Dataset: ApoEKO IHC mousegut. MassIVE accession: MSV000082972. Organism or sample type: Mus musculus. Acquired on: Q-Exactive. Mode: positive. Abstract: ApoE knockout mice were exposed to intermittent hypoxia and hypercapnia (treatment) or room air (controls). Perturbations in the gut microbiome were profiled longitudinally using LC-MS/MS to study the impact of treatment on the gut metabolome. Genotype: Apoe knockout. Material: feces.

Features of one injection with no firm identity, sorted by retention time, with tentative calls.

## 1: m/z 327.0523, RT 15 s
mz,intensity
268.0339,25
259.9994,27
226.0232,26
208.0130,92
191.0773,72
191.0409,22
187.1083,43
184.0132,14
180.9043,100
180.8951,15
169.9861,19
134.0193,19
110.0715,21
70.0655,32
By mass alone: 110.0715 C5H8N3+, 70.0655 C4H8N+. Commonly read as 110.0715 (histidine immonium), 70.0655 (proline immonium), though other structures fit.

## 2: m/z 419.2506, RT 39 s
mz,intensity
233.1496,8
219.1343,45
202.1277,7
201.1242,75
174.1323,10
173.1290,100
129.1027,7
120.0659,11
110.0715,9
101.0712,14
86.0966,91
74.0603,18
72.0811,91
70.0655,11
Tentative composition C18H35N4O7+.
Peaks:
- 70.0655: C4H8N+
- 72.0811: C4H10N+
- 74.0603: C3H8NO+
- 86.0966: C5H12N+
- 101.0712: C4H9N2O+
- 110.0715: C5H8N3+
- 120.0659: C4H10NO3+
- 129.1027: C6H13N2O+
- 173.1290: C8H17N2O2+
- 201.1242: C9H17N2O3+
- 219.1343: C9H19N2O4+
- 233.1496: C10H21N2O4+

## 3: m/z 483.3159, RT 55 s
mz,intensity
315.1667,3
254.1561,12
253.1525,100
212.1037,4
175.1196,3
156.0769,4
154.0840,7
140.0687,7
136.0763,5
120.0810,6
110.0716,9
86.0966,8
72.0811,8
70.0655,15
Tentative composition C22H44N4NaO6+. Likely class: Carboxylic acids and derivatives.
Peaks:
- 70.0655: C4H8N+
- 72.0811: C4H10N+
- 86.0966: C5H12N+
- 110.0716: C5H8N3+
- 120.0810: C8H10N+
- 136.0763: C8H10NO+
- 140.0687: C5H11NNaO2+
- 154.0840: C6H13NNaO2+
- 156.0769: C6H10N3O2+
- 253.1525: C11H22N2NaO3+

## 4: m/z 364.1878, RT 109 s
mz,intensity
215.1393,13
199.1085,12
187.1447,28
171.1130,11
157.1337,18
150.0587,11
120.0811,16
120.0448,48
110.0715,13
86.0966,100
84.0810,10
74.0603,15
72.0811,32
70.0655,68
Tentatively Thr-Pro-Phe, CC(O)C(N)C(=O)N1CCCC1C(=O)NC(Cc1ccccc1)C(=O)O or a related isomer (C18H25N3O5, [M+H]+). A better scan would help confirm this.
Peaks:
- 70.0655: C4H8N+
- 72.0811: C4H10N+
- 74.0603: C3H8NO+
- 84.0810: C5H10N+
- 86.0966: C5H12N+
- 110.0715: C5H8N3+
- 120.0448: C7H6NO+
- 120.0811: C8H10N+
- 157.1337: C8H17N2O+
- 171.1130: C8H15N2O2+
- 187.1447: C9H19N2O2+
- 199.1085: C9H15N2O3+
- 215.1393: C10H19N2O3+
Ranked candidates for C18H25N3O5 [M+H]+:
- Thr-Pro-Phe, CC(O)C(N)C(=O)N1CCCC1C(=O)NC(Cc1ccccc1)C(=O)O (54%)
- something else (46%)

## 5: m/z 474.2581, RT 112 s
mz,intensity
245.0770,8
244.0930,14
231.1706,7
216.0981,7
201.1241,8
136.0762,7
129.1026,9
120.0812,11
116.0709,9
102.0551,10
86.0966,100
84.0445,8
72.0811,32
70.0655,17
Tentative composition C20H36N5O8+. A better scan would help confirm this.
Peaks:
- 70.0655: C4H8N+
- 72.0811: C4H10N+
- 84.0445: C4H6NO+
- 86.0966: C5H12N+
- 102.0551: C4H8NO2+
- 116.0709: C5H10NO2+
- 120.0812: C8H10N+
- 129.1026: C6H13N2O+
- 136.0762: C8H10NO+
- 201.1241: C9H17N2O3+
- 216.0981: C8H14N3O4+
- 231.1706: C11H23N2O3+
- 244.0930: C9H14N3O5+
- 245.0770: C9H13N2O6+

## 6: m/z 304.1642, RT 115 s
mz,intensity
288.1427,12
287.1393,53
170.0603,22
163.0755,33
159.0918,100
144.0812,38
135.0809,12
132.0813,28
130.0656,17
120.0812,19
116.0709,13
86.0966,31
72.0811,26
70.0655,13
[M+H]+ of C16H21N3O3; probably tryptophylvaline, CC(C)C(NC(=O)C(N)Cc1c[nH]c2ccccc12)C(=O)O or a near isomer. Likely class: Carboxylic acids and derivatives.
Peaks:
- 70.0655: C4H8N+
- 72.0811: C4H10N+
- 86.0966: C5H12N+
- 116.0709: C5H10NO2+
- 120.0812: C8H10N+
- 130.0656: C9H8N+
- 132.0813: C9H10N+
- 135.0809: C9H11O+
- 144.0812: C10H10N+
- 159.0918: C10H11N2+
- 163.0755: C10H11O2+
- 170.0603: C11H8NO+
- 287.1393: C16H19N2O3+
Ranked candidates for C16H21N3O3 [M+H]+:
- tryptophylvaline, CC(C)C(NC(=O)C(N)Cc1c[nH]c2ccccc12)C(=O)O (75%)
- something else (25%)

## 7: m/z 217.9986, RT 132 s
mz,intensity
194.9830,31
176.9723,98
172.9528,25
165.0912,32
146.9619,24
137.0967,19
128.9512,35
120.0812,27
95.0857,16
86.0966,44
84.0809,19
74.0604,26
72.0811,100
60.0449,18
Likely inorganic or metal-containing ion. A better scan would help confirm this.

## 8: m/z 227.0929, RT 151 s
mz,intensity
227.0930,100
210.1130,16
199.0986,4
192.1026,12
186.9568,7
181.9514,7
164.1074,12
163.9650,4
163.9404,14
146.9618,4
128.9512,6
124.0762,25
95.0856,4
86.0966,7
Tentative composition C12H11N4O+. This spectrum alone may not be enough to confirm it.

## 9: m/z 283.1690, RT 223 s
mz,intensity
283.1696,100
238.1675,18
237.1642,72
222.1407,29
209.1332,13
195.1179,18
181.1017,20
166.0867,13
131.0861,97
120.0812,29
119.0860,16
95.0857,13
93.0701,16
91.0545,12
Formula candidates: C19H23O2+ (81% of fragment height). Under C19H23O2+: assigned ions: 237.1642 C18H21+, 209.1332 C16H17+, 195.1179 C15H15+, 181.1017 C14H13+, 131.0861 C10H11+, 119.0860 C9H11+, 95.0857 C7H11+, 93.0701 C7H9+, 91.0545 C7H7+. Neutral losses: CH2O2 to 237.1642.

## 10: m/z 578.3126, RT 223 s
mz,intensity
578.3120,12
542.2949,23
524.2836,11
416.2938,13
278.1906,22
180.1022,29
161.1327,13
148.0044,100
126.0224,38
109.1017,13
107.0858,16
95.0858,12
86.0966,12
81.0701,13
C29H49NNaO7S+; most likely C29H49NO7S as [M+Na]+. No structure assigned. Likely class: Steroids and steroid derivatives.
Peaks:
- 81.0701: C6H9+
- 86.0966: C5H12N+
- 95.0858: C7H11+
- 107.0858: C8H11+
- 109.1017: C8H13+
- 126.0224: C2H8NO3S+
- 148.0044: C2H7NNaO3S+
- 161.1327: C12H17+
- 180.1022: C10H14NO2+
- 278.1906: C20H24N+
- 578.3120: precursor

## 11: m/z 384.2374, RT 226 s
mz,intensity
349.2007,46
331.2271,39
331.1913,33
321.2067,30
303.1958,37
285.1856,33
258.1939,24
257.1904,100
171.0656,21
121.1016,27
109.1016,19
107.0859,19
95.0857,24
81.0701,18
C20H34NO6+; most likely C20H30O6 as [M+NH4]+. No structure assigned.
Peaks:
- 81.0701: C6H9+
- 95.0857: C7H11+
- 107.0859: C8H11+
- 109.1016: C8H13+
- 121.1016: C9H13+
- 171.0656: C8H11O4+
- 257.1904: C18H25O+
- 285.1856: C19H25O2+
- 303.1958: C19H27O3+
- 321.2067: C19H29O4+
- 331.1913: C20H27O4+
- 349.2007: C20H29O5+

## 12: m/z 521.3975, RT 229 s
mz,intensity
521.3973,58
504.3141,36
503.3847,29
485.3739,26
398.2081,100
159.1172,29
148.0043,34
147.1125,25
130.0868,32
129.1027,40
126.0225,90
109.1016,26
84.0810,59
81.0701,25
Composition C30H53N2O5+; not identified further. Likely class: Steroids and steroid derivatives.
Peaks:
- 81.0701: C6H9+
- 84.0810: C5H10N+
- 109.1016: C8H13+
- 129.1027: C6H13N2O+
- 130.0868: C6H12NO2+
- 147.1125: C6H15N2O2+
- 159.1172: C12H15+
- 485.3739: C30H49N2O3+
- 503.3847: C30H51N2O4+
- 521.3973: precursor

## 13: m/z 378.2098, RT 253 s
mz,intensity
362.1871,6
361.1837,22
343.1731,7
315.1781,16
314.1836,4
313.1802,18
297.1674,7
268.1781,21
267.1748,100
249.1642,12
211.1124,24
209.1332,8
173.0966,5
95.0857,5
Tentative composition C21H32NO3S+.
Peaks:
- 95.0857: C7H11+
- 173.0966: C12H13O+
- 209.1332: C16H17+
- 211.1124: C15H15O+
- 249.1642: C19H21+
- 267.1748: C19H23O+
- 297.1674: C20H25S+
- 313.1802: C20H25O3+
- 315.1781: C20H27OS+
- 343.1731: C21H27O2S+
- 361.1837: C21H29O3S+

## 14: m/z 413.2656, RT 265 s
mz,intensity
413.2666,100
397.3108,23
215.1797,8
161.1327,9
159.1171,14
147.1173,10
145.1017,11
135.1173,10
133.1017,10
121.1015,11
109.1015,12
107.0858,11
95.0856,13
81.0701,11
Composition C24H38NaO4+; not identified further. Likely class: Steroids and steroid derivatives.
Peaks:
- 81.0701: C6H9+
- 95.0856: C7H11+
- 107.0858: C8H11+
- 109.1015: C8H13+
- 121.1015: C9H13+
- 133.1017: C10H13+
- 135.1173: C10H15+
- 145.1017: C11H13+
- 147.1173: C11H15+
- 159.1171: C12H15+
- 161.1327: C12H17+
- 215.1797: C16H23+
- 413.2666: precursor

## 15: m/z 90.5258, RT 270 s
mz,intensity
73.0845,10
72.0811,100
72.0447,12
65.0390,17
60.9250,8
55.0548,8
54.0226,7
Unassigned.
